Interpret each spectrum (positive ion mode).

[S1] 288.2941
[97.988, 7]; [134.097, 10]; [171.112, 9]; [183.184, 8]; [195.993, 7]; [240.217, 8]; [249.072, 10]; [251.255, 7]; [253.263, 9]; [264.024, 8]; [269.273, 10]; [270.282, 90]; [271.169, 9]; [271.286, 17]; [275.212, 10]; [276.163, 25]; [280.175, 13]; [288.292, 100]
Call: Precursor loses H2O to 270.282. No formula scored well. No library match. RT = 5.3 min

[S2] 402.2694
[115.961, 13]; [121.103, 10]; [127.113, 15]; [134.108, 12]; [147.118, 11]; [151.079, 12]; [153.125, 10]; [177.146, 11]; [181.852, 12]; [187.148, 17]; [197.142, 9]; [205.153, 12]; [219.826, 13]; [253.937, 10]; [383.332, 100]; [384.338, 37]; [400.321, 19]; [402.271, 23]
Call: By mass alone: 147.118 C11H15+, 127.113 C8H15O+. No formula scored well. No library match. RT = 5.3 min

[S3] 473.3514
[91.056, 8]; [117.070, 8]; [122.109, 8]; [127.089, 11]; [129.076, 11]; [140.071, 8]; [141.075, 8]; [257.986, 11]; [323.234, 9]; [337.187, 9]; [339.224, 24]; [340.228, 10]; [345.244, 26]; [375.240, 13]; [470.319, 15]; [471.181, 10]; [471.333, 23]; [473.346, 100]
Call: By mass alone: 140.071 C7H10NO2+, 117.070 C9H9+. No formula scored well. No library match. RT = 6.4 min

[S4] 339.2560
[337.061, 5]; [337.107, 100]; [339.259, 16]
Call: Ion formula probably C20H35O4+. This scan alone may not settle the call. Much of the strong signal is not assigned to this ion. RT = 6.6 min

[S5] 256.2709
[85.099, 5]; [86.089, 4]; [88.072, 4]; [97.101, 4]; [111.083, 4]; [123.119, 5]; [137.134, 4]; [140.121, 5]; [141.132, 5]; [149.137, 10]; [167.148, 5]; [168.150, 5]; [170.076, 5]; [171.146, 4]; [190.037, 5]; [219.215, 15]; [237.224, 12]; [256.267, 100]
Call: No formula scored well. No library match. RT = 7.0 min

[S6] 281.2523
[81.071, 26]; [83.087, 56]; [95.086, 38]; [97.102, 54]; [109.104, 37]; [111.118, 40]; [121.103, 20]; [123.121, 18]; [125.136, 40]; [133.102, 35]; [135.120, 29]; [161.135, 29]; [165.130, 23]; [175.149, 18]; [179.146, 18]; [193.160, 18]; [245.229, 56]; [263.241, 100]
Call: Precursor loses H2O to 263.241, 2 H2O to 245.229. No formula scored well. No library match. RT = 7.2 min

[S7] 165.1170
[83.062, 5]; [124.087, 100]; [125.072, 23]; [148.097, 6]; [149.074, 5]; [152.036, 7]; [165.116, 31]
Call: No formula scored well. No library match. RT = 7.4 min

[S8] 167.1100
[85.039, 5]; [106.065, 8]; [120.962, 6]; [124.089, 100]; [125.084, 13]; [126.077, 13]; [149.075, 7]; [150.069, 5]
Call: No formula scored well. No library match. RT = 8.0 min

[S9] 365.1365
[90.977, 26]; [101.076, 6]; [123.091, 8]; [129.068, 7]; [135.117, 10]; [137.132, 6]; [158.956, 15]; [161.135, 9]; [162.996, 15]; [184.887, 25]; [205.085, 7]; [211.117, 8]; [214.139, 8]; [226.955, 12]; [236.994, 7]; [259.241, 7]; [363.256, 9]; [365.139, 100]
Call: By mass alone: 137.132 C10H17+, 135.117 C10H15+. No formula scored well. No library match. RT = 8.9 min

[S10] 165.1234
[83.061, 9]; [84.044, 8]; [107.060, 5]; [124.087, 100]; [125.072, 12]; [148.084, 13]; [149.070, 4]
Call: No formula scored well. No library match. RT = 9.6 min

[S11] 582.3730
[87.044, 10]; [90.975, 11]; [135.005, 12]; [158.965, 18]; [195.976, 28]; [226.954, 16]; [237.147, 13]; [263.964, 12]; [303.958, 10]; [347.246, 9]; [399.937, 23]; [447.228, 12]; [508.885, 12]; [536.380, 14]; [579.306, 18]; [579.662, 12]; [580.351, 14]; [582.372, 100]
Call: By mass alone: 87.044 C4H7O2+. No formula scored well. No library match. RT = 10.3 min

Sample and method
Organism or sample type: Homo sapiens
MS platform: impact
Method: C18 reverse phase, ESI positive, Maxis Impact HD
Time: day 6
Material: feces
Clinical group: healthy
Extract: ethanol-water (9:1)
Data set: Malawi Legume Study
